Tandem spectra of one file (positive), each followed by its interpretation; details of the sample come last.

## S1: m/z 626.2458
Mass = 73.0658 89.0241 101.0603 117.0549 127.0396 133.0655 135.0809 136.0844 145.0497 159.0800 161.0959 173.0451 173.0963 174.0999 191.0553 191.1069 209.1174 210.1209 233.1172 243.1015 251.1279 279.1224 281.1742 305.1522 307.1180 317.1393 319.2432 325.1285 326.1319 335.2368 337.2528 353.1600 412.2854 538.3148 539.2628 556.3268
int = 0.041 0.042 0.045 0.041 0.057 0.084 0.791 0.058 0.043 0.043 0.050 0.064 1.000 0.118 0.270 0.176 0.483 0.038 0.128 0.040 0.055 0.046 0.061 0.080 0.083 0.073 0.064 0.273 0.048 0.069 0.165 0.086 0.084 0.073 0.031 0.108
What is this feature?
Candidate ion formulas, none certain: C29H40NO14+ (score 0.35, explains 85%). Low-mass fragments fit 127.0396 C6H7O3+. Elutes at 376 s.

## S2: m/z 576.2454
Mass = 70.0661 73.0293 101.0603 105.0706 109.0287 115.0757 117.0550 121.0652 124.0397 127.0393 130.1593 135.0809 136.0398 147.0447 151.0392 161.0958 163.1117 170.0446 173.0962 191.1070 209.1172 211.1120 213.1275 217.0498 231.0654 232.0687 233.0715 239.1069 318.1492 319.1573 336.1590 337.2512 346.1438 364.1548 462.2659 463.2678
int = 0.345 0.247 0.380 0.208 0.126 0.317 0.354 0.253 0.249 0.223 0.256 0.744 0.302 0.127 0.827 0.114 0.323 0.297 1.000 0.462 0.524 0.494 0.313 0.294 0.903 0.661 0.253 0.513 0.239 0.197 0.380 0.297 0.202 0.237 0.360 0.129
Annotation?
Low-mass fragments fit 130.1593 C8H20N+, 124.0397 C6H6NO2+, 117.0550 C5H9O3+, 105.0706 C8H9+, 101.0603 C5H9O2+, 73.0293 C3H5O2+, 70.0661 C4H8N+. Possible markers: 70.0661 (proline immonium). Elutes at 376 s.

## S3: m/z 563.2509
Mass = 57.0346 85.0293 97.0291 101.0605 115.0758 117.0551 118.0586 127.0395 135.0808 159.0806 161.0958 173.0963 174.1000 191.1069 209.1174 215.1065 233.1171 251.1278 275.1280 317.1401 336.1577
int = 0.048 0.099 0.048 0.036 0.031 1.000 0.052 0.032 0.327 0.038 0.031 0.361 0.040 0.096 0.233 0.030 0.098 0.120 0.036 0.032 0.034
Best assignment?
Candidate ion formulas, none certain: C29H39O11+ (score 0.16, explains 90%). Low-mass fragments fit 117.0551 C5H9O3+, 85.0293 C4H5O2+. Elutes at 376 s.

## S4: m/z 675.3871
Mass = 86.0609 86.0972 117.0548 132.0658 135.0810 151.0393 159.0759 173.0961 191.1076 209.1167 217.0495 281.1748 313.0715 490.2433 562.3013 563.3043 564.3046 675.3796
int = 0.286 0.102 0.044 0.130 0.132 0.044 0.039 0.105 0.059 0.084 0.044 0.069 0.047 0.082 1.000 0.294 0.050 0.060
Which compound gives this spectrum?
Low-mass fragments fit 132.0658 C5H10NO3+, 86.0972 C5H12N+, 86.0609 C4H8NO+. Elutes at 378 s.

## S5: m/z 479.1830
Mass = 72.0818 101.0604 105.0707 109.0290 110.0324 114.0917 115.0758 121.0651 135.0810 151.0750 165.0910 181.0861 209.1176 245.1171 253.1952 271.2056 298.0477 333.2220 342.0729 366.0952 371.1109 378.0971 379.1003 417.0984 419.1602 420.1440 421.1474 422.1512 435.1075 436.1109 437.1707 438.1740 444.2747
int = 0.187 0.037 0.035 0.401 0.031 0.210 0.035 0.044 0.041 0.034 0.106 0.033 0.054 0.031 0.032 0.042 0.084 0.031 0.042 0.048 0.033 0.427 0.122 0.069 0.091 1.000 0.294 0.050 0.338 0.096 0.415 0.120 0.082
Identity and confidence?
Low-mass fragments fit 114.0917 C6H12NO+, 109.0290 C6H5O2+, 72.0818 C4H10N+. Elutes at 378 s.

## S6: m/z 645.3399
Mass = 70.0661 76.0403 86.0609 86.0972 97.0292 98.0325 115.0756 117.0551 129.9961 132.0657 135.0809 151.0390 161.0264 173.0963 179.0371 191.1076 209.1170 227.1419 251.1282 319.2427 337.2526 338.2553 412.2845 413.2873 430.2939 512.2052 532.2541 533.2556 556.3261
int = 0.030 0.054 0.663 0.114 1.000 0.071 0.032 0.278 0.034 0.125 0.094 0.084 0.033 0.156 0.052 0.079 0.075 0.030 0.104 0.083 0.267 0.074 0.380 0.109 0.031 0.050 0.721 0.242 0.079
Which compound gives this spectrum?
Low-mass fragments fit 132.0657 C5H10NO3+, 117.0551 C5H9O3+, 97.0292 C5H5O2+, 86.0972 C5H12N+, 86.0609 C4H8NO+, 76.0403 C2H6NO2+. Elutes at 379 s.

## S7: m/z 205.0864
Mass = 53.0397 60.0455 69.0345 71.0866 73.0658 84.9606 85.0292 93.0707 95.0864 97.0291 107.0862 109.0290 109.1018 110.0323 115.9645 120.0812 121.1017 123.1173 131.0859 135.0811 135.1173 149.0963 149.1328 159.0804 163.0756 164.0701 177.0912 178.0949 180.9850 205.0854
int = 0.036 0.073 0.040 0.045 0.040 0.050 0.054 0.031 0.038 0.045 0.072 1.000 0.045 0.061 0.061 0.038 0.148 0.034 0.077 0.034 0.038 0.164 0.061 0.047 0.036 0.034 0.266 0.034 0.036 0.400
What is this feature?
Tentative composition C12H13O3+. Estimated probability 0.80. Elutes at 379 s.
Peak formulas, by exact mass: 205.0854 = C12H13O3+ (precursor) | 177.0912 = C11H13O2+ | 159.0804 = C11H11O+ | 149.0963 = C10H13O+ | 131.0859 = C10H11+ | 121.1017 = C9H13+ | 109.0290 = C6H5O2+ | 107.0862 = C8H11+ | 97.0291 = C5H5O2+ | 85.0292 = C4H5O2+ | 69.0345 = C4H5O+

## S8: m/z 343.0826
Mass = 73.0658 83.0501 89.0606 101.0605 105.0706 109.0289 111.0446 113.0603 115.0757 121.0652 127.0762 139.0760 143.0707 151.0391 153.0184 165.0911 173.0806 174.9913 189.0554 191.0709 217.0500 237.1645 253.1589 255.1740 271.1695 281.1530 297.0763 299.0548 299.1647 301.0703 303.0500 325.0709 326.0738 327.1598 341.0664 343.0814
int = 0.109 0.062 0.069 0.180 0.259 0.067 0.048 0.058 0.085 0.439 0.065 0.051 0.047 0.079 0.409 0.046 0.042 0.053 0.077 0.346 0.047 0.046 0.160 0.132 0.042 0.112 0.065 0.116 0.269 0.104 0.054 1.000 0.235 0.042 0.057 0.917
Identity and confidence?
Candidate ion formulas, none certain: C18H15O7+ (score 0.67, explains 75%). If C18H15O7+: fragment formulas: 325.0709 C18H13O6+, 303.0500 C15H11O7+, 301.0703 C16H13O6+, 299.0548 C16H11O6+, 297.0763 C17H13O5+, 217.0500 C12H9O4+, 191.0709 C11H11O3+, 189.0554 C11H9O3+, 153.0184 C7H5O4+, 151.0391 C8H7O3+, 113.0603 C6H9O2+, 111.0446 C6H7O2+, 109.0289 C6H5O2+, 105.0706 C8H9+, 83.0501 C5H7O+. Elutes at 381 s.

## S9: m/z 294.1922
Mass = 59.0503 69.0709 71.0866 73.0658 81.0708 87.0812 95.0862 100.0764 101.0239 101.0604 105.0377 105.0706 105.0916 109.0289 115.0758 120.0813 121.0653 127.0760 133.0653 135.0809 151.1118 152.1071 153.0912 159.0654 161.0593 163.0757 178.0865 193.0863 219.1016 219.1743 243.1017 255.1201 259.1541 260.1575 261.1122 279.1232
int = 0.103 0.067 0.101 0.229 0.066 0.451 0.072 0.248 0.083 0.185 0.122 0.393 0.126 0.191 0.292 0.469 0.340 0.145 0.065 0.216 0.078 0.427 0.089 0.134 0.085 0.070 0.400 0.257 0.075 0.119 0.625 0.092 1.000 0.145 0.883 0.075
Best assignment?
Low-mass fragments fit 115.0758 C6H11O2+, 105.0916 C5H13O2+, 101.0604 C5H9O2+, 100.0764 C5H10NO+, 87.0812 C5H11O+, 81.0708 C6H9+, 73.0658 C4H9O+, 71.0866 C5H11+, 69.0709 C5H9+. Elutes at 382 s.

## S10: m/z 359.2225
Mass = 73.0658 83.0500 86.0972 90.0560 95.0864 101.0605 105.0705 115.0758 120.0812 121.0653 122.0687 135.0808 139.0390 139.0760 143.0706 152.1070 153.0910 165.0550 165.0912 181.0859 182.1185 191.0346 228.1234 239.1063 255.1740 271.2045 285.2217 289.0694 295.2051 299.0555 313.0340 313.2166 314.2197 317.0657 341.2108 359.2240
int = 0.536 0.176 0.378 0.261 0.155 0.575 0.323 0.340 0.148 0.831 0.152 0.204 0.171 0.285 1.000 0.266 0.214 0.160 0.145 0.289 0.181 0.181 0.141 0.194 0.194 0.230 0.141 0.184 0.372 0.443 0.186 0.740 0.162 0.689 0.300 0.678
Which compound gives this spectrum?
Low-mass fragments fit 120.0812 C8H10N+, 115.0758 C6H11O2+, 105.0705 C8H9+, 101.0605 C5H9O2+, 95.0864 C7H11+, 90.0560 C3H8NO2+, 86.0972 C5H12N+, 83.0500 C5H7O+, 73.0658 C4H9O+. Possible markers: 86.0972 (leucine or isoleucine immonium). Elutes at 383 s.

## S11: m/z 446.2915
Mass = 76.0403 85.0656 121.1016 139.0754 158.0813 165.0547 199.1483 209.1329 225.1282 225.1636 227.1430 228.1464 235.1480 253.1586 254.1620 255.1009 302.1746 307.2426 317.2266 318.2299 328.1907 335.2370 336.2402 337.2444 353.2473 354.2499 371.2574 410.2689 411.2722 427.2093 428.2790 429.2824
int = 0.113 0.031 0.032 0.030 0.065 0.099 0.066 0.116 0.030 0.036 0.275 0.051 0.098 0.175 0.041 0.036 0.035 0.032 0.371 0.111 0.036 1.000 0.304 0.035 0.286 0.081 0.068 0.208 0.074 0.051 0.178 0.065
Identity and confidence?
[M+H-H2O]+ of C26H41NO6; a weak lead is 7-oxo-glycodeoxycholate, CC(CCC(=O)NCC(=O)O)C1CCC2C3C(=O)CC4CC(O)CCC4(C)C3CC(O)C12C or something close to it. Class: Steroids and steroid derivatives. Estimated probability 0.52. Elutes at 383 s.
Candidates for C26H41NO6 [M+H-H2O]+, with the chance of each: 0.42 7-oxo-glycodeoxycholate, CC(CCC(=O)NCC(=O)O)C1CCC2C3C(=O)CC4CC(O)CCC4(C)C3CC(O)C12C | 0.58 none of these
Peak formulas, by exact mass: 428.2790 = C26H38NO4+ | 410.2689 = C26H36NO3+ | 371.2574 = C24H35O3+ | 353.2473 = C24H33O2+ | 335.2370 = C24H31O+ | 317.2266 = C24H29+ | 253.1586 = C18H21O+ | 235.1480 = C18H19+ | 227.1430 = C16H19O+ | 209.1329 = C16H17+ | 199.1483 = C15H19+ | 165.0547 = C9H9O3+ | 158.0813 = C7H12NO3+ | 76.0403 = C2H6NO2+

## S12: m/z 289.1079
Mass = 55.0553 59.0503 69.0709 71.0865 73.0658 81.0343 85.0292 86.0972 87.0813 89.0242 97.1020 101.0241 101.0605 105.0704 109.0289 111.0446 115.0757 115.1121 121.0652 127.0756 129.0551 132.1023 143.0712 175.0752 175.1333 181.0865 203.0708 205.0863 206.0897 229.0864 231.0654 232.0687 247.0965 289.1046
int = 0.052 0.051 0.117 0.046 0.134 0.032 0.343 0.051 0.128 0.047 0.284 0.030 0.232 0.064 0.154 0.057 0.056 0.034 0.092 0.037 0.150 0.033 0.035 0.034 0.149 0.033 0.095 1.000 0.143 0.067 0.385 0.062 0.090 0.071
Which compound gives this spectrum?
C16H17O5+; most likely C16H16O5 as [M+H]+. No structure assigned. Estimated probability 0.74. Elutes at 383 s.
Peak formulas, by exact mass: 289.1046 = C16H17O5+ (precursor) | 247.0965 = C14H15O4+ | 231.0654 = C13H11O4+ | 229.0864 = C14H13O3+ | 205.0863 = C12H13O3+ | 203.0708 = C12H11O3+ | 129.0551 = C6H9O3+ | 115.0757 = C6H11O2+ | 111.0446 = C6H7O2+ | 109.0289 = C6H5O2+ | 105.0704 = C8H9+ | 101.0605 = C5H9O2+ | 89.0242 = C3H5O3+ | 87.0813 = C5H11O+ | 85.0292 = C4H5O2+ | 73.0658 = C4H9O+ | 71.0865 = C5H11+ | 69.0709 = C5H9+ | 59.0503 = C3H7O+ | 55.0553 = C4H7+

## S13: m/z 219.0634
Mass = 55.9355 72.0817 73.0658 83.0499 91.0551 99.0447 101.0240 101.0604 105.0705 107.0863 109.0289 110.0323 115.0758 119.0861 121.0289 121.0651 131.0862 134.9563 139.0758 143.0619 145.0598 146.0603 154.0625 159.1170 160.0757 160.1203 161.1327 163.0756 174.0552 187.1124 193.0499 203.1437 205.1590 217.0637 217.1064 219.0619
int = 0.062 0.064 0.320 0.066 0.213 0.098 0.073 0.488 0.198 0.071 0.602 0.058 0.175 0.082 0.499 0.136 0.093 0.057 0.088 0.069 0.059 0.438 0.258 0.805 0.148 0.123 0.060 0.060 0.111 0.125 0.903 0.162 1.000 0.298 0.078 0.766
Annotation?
Low-mass fragments fit 119.0861 C9H11+, 115.0758 C6H11O2+, 109.0289 C6H5O2+, 107.0863 C8H11+, 105.0705 C8H9+, 101.0604 C5H9O2+, 101.0240 C4H5O3+, 99.0447 C5H7O2+, 91.0551 C7H7+, 83.0499 C5H7O+, 73.0658 C4H9O+, 72.0817 C4H10N+. Possible markers: 91.0551 (benzyl or tropylium). Elutes at 385 s.

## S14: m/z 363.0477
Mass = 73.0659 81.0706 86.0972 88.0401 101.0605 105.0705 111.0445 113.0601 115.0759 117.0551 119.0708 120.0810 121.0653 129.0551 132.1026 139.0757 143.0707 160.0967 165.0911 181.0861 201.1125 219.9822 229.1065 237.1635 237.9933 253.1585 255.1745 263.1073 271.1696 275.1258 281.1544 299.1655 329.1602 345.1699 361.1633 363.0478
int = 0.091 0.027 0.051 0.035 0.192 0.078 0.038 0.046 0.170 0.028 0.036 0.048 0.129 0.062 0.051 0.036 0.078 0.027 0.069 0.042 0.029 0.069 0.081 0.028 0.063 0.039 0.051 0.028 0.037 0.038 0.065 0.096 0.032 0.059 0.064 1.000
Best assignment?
Low-mass fragments fit 143.0707 C7H11O3+, 132.1026 C6H14NO2+, 129.0551 C6H9O3+, 120.0810 C8H10N+, 119.0708 C5H11O3+, 117.0551 C5H9O3+, 115.0759 C6H11O2+, 113.0601 C6H9O2+, 111.0445 C6H7O2+, 105.0705 C8H9+, 101.0605 C5H9O2+, 88.0401 C3H6NO2+, 86.0972 C5H12N+, 81.0706 C6H9+, 73.0659 C4H9O+. Possible markers: 120.0810 (phenylalanine immonium), 86.0972 (leucine or isoleucine immonium). Elutes at 386 s.

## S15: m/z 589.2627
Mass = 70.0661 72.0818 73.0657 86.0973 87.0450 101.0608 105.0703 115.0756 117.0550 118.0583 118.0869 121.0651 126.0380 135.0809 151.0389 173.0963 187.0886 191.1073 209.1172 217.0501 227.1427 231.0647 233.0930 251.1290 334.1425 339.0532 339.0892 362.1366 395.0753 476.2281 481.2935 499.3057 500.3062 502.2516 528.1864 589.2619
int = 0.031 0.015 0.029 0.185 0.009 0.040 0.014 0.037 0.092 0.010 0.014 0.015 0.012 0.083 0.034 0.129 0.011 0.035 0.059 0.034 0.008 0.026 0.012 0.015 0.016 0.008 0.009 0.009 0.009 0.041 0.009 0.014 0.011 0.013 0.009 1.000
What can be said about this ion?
Low-mass fragments fit 118.0869 C5H12NO2+, 117.0550 C5H9O3+, 105.0703 C8H9+, 101.0608 C5H9O2+, 87.0450 C4H7O2+, 86.0973 C5H12N+, 73.0657 C4H9O+, 72.0818 C4H10N+, 70.0661 C4H8N+. Possible markers: 86.0973 (leucine or isoleucine immonium), 70.0661 (proline immonium). Elutes at 387 s.

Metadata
Organism or sample type: Fusarium fujikuroi
Acquired on: Q Exactive
Treatment: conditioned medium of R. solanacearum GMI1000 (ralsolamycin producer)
Medium: low-nitrogen ICI medium (6 mM NH4NO3)
Material: culture extract
Study: Fusarium
Repository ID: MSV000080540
